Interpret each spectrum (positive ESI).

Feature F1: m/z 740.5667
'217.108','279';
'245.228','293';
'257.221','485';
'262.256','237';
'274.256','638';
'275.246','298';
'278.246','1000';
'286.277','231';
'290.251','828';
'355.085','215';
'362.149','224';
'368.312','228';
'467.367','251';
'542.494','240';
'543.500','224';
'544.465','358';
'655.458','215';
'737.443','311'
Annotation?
Tentatively the lipid HexCer 36:3;O3 (C42H77NO9, [M+H]+). Retention time: 9.0 min.

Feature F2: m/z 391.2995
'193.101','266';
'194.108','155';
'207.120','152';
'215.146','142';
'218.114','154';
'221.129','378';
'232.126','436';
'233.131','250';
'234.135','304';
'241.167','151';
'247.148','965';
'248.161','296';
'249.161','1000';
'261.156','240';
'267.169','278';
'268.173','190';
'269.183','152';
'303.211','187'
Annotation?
Ion formula probably C28H39O+. This scan alone may not settle the call. Much of the strong signal is not assigned to this ion. Retention time: 9.1 min.

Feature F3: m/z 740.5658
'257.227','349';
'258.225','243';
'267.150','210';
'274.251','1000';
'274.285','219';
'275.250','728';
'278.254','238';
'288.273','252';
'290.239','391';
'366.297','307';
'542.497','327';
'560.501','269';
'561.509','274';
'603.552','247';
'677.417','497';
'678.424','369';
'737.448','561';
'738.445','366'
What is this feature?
Ion formula probably C42H78NO9+. This scan alone may not settle the call. Retention time: 9.1 min.

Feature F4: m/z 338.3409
'256.263','1000' "C16H34NO+";
'257.266','224';
'338.339','135' "C22H44NO+ precursor"
Best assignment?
Likely N-cyclohexylhexadecanamide, CCCCCCCCCCCCCCCC(=O)NC1CCCCC1 or a close isomer (C22H43NO, [M+H]+). Retention time: 9.1 min.
Chance of each structure for C22H43NO [M+H]+: N-cyclohexylhexadecanamide, CCCCCCCCCCCCCCCC(=O)NC1CCCCC1 (75%) | not listed (25%)

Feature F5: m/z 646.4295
'176.143','28' "C12H18N+";
'210.078','28';
'216.098','37';
'234.148','85' "C14H20NO2+";
'262.144','90' "C15H20NO3+";
'280.152','154' "C13H23NNaO4+";
'281.154','45';
'362.155','32';
'474.284','71' "C25H41NNaO6+";
'475.280','37';
'532.283','33';
'534.302','138' "C27H45NNaO8+";
'535.301','50';
'586.407','234' "C33H57NNaO6+";
'587.408','78';
'590.400','30' "C32H57NNaO7+";
'644.417','51';
'646.428','1000' "C35H61NNaO8+ precursor"
Annotation?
Likely formula C35H61NO8 ([M+Na]+, ion C35H61NNaO8+). This scan alone may not settle the call. Retention time: 9.1 min.

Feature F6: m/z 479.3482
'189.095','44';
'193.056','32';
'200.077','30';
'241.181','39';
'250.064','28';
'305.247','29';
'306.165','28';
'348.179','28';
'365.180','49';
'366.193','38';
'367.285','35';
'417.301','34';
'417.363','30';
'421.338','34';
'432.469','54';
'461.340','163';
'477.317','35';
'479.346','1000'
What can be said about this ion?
The ion is C30H48NaO3+. This ion alone may not settle the call. Retention time: 9.2 min.

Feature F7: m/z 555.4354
'181.123','240';
'193.160','91';
'208.130','212';
'208.213','75';
'209.117','68' "C12H17O3+";
'234.115','75';
'236.128','1000' "C13H18NO3+";
'237.131','268';
'252.127','105';
'254.136','97';
'255.173','80' "C18H23O+";
'267.120','67';
'293.156','63';
'330.176','75';
'378.102','77';
'440.366','101' "C30H48O2+•";
'446.247','138';
'552.638','73'
Annotation?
Likely formula C31H55NO6 ([M+NH4]+, ion C31H59N2O6+). This ion alone may not settle the call. Retention time: 9.2 min.

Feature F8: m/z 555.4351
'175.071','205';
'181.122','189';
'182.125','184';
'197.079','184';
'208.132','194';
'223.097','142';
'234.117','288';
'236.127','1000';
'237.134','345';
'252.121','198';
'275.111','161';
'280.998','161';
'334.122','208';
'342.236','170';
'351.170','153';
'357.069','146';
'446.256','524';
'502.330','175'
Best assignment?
Ion formula probably C31H59N2O6+. This ion alone may not settle the call. Retention time: 9.2 min.

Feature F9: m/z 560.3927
'188.145','113';
'197.082','756';
'208.131','132' "C10H19NNaO2+";
'221.082','149' "C12H13O4+";
'246.152','115';
'254.137','113' "C11H21NNaO4+";
'272.130','117';
'290.139','189' "C16H20NO4+";
'305.169','177';
'334.124','435';
'336.141','131' "C15H23NNaO6+";
'446.249','835' "C23H37NNaO6+";
'447.260','291' "C23H38NNaO6+•";
'448.266','182' "C23H39NNaO6+";
'449.261','139';
'500.370','281' "C29H51NNaO4+";
'558.377','811';
'560.394','1000' "C31H55NNaO6+ precursor"
What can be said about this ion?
Likely formula C31H55NO6 ([M+Na]+, ion C31H55NNaO6+). This scan alone may not settle the call. Retention time: 9.2 min.

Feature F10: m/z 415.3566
'175.110','85';
'197.133','47' "C15H17+";
'199.148','42' "C15H19+";
'201.163','44' "C15H21+";
'211.147','59' "C16H19+";
'215.147','41';
'225.164','56' "C17H21+";
'229.160','72';
'239.180','72';
'253.195','76';
'271.203','52';
'289.254','41' "C20H33O+";
'317.282','59' "C22H37O+";
'379.337','215' "C28H43+";
'380.339','57';
'397.347','470' "C28H45O+";
'398.348','93';
'415.357','1000' "C28H47O2+ precursor"
Which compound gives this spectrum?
Likely formula C28H46O2 ([M+H]+, ion C28H47O2+). Class: Steroids and steroid derivatives. Retention time: 9.2 min.

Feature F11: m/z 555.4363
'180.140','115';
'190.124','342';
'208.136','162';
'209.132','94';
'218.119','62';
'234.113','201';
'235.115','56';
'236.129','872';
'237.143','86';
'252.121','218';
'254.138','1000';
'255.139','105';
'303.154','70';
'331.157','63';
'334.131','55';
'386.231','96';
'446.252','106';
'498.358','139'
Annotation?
Ion formula probably C31H59N2O6+. This ion alone may not settle the call. Retention time: 9.2 min.

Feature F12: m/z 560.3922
'190.124','66';
'216.103','34';
'236.128','125' "C13H18NO3+";
'252.122','60' "C13H18NO4+";
'254.139','176' "C13H20NO4+";
'255.142','68';
'276.126','29';
'305.169','86';
'386.225','47';
'388.245','225' "C21H35NNaO4+";
'389.253','90' "C21H36NNaO4+•";
'448.269','225';
'449.273','76';
'500.370','564' "C29H51NNaO4+";
'501.374','195';
'502.375','39';
'558.377','73';
'560.392','1000' "C31H55NNaO6+ precursor"
Best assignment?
Likely formula C31H55NO6 ([M+Na]+, ion C31H55NNaO6+). Retention time: 9.2 min.

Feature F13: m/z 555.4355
'181.129','40';
'190.121','191';
'206.119','44';
'208.132','97' "C12H18NO2+";
'209.047','29';
'209.122','66';
'218.117','98' "C13H16NO2+";
'223.064','27';
'234.109','62';
'236.128','1000' "C13H18NO3+";
'237.134','123';
'252.126','75';
'254.138','478' "C13H20NO4+";
'255.135','66';
'391.282','104';
'392.283','38';
'443.287','29';
'498.346','35'
Which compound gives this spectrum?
Ion formula probably C31H59N2O6+. This ion alone may not settle the call. Retention time: 9.3 min.

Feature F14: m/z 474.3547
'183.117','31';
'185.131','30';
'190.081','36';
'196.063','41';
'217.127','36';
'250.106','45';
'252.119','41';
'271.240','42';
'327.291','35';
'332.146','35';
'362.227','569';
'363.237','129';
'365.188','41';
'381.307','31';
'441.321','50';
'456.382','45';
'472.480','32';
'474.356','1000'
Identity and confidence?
Ion formula probably C29H48NO4+. This scan alone may not settle the call. Retention time: 9.3 min.

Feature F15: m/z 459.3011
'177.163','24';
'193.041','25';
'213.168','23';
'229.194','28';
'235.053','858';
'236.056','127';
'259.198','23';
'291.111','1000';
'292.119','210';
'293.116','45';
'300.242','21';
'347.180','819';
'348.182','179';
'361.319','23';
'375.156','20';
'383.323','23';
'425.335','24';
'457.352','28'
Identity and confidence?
Ion formula probably C28H44O3P+. This scan alone may not settle the call. Retention time: 9.4 min.

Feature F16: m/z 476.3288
'197.130','18';
'235.051','145' "C12H12O3P+";
'236.055','70';
'291.113','564' "C16H20O3P+";
'292.115','59';
'323.291','16';
'345.310','17';
'347.177','1000' "C20H28O3P+";
'348.179','180';
'349.189','55';
'365.180','27';
'370.238','23';
'371.239','17';
'373.272','18';
'403.240','61' "C24H36O3P+";
'428.361','18';
'437.414','19';
'474.348','29'
Identity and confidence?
[M+NH4]+ of C28H43O3P; best candidate, uncertain: bis(2,4-ditert-butylphenyl) hydrogen phosphite, CC(C)(C)c1ccc(OP(O)Oc2ccc(C(C)(C)C)cc2C(C)(C)C)c(C(C)(C)C)c1. Class: Benzene and substituted derivatives. Retention time: 9.4 min.
Chance of each structure for C28H43O3P [M+NH4]+: bis(2,4-ditert-butylphenyl) hydrogen phosphite, CC(C)(C)c1ccc(OP(O)Oc2ccc(C(C)(C)C)cc2C(C)(C)C)c(C(C)(C)C)c1 (56%) | not listed (44%)

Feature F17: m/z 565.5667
'189.017','31';
'256.954','29';
'267.270','38';
'281.296','190' "C18H37N2+";
'282.279','960' "C18H36NO+";
'282.748','35';
'283.281','274';
'299.314','108';
'300.311','34';
'309.327','124' "C20H41N2+";
'310.312','1000' "C20H40NO+";
'311.313','225';
'327.335','145' "C20H43N2O+";
'328.343','38';
'349.159','30';
'376.327','31';
'378.277','29';
'506.216','30'
Identity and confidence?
Likely N-[2-(hexadecanoylamino)ethyl]octadecanamide, CCCCCCCCCCCCCCCCCC(=O)NCCNC(=O)CCCCCCCCCCCCCCC or a close isomer (C36H72N2O2, [M+H]+). Retention time: 9.5 min.
Chance of each structure for C36H72N2O2 [M+H]+: N-[2-(hexadecanoylamino)ethyl]octadecanamide, CCCCCCCCCCCCCCCCCC(=O)NCCNC(=O)CCCCCCCCCCCCCCC (71%) | not listed (29%)

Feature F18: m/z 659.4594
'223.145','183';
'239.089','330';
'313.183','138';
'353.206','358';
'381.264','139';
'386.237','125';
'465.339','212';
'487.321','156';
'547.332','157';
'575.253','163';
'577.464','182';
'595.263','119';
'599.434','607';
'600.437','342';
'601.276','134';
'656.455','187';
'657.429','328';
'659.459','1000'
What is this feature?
Ion formula probably C36H64N2NaO7+. This scan alone may not settle the call. Retention time: 9.6 min.

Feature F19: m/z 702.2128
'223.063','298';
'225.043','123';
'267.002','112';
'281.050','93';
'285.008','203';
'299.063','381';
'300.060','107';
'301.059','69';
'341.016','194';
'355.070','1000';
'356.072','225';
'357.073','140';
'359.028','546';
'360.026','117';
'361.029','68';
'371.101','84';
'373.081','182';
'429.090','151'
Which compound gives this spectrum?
Likely siloxane background ion. Retention time: 9.6 min.

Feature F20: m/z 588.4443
'167.070','89' "C9H11O3+";
'183.066','135';
'193.052','229';
'195.070','159';
'209.077','174';
'211.059','269' "C10H11O5+";
'213.076','1000' "C10H13O5+";
'214.083','178' "C10H14O5+•";
'229.069','170' "C10H13O6+";
'263.143','92' "C19H19O+";
'285.132','119' "C14H21O6+";
'367.142','91';
'419.233','88';
'479.251','176';
'480.265','118';
'531.365','122';
'532.373','104';
'533.398','81'
Best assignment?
Ion formula probably C32H62NO8+. This ion alone may not settle the call. Retention time: 9.6 min.

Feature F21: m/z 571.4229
'195.063','171';
'213.076','1000' "C10H13O5+";
'214.074','93';
'217.049','107' "C12H9O4+";
'239.186','108';
'243.062','98';
'244.849','132';
'251.744','93';
'264.123','107';
'269.189','91' "C19H25O+";
'270.257','97';
'283.290','126';
'298.178','107' "C16H26O5+•";
'307.093','91';
'312.318','115';
'398.414','99';
'407.454','118';
'543.456','93'
What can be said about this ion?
Ion formula probably C32H59O8+. This scan alone may not settle the call. Retention time: 9.6 min.
Chance of each structure for C32H58O8 [M+H]+: tris(2-ethylhexyl) 2-acetyloxypropane-1,2,3-tricarboxylate, CCCCC(CC)COC(=O)CC(CC(=O)OCC(CC)CCCC)(OC(C)=O)C(=O)OCC(CC)CCCC (9%) | CCCCOC(=O)C(CCCC)(CCCC)C(O)(C(=O)OCCCC)C(CCCC)(C(C)=O)C(=O)OCCCC (3%) | not listed (88%)

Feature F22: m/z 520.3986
'188.106','48' "C12H14NO+";
'190.122','124' "C12H16NO+";
'191.108','181';
'208.060','50' "C10H10NO4+";
'208.135','38';
'209.117','89' "C12H17O3+";
'232.132','171' "C14H18NO2+";
'237.111','63';
'250.143','1000' "C14H20NO3+";
'251.148','138';
'254.139','43' "C13H20NO4+";
'278.137','200' "C15H20NO4+";
'296.152','159';
'297.148','70';
'408.275','201' "C23H38NO5+";
'409.274','59';
'505.361','42';
'520.398','357' "C31H54NO5+ precursor"
Identity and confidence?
Ion formula probably C31H54NO5+. This scan alone may not settle the call. Retention time: 9.6 min.

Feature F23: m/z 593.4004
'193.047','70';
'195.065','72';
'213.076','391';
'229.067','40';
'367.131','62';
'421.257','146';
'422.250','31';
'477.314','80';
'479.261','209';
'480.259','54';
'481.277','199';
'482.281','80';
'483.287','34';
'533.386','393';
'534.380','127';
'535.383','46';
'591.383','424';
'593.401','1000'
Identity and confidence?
Ion formula probably C32H58NaO8+. This scan alone may not settle the call. Retention time: 9.6 min.

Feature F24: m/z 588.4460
'177.088','79';
'179.060','31';
'185.080','41' "C9H13O4+";
'193.050','201' "C10H9O4+";
'193.095','29';
'194.051','61';
'195.067','210' "C13H9NO+•";
'211.059','226' "C10H11O5+";
'213.076','1000' "C10H13O5+";
'214.078','194';
'227.135','30';
'231.123','29';
'269.136','37';
'310.208','32';
'469.351','36';
'479.260','228';
'500.391','31';
'531.356','53'
Identity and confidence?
Ion formula probably C32H62NO8+. This ion alone may not settle the call. Retention time: 9.6 min.

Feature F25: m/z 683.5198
'216.139','57' "C14H18NO+";
'234.148','49' "C14H20NO2+";
'244.131','138';
'251.093','110' "C16H13NO2+•";
'260.127','65' "C15H18NO3+";
'262.143','189' "C15H20NO3+";
'280.152','80';
'288.125','47';
'290.139','250' "C16H20NO4+";
'291.143','46';
'306.133','89' "C16H20NO5+";
'308.148','1000' "C16H22NO5+";
'309.153','213';
'326.160','58' "C16H24NO6+";
'336.219','45';
'364.209','106';
'452.334','39';
'681.469','40'
Which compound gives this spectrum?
Ion formula probably C38H71N2O8+. This ion alone may not settle the call. Retention time: 9.7 min.

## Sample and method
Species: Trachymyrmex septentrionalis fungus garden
Mass spectrometer: maXis
Extract: dichloromethane/methanol
Material: fungus garden
Method: C18 reversed phase, ESI, maXis Q-TOF
Data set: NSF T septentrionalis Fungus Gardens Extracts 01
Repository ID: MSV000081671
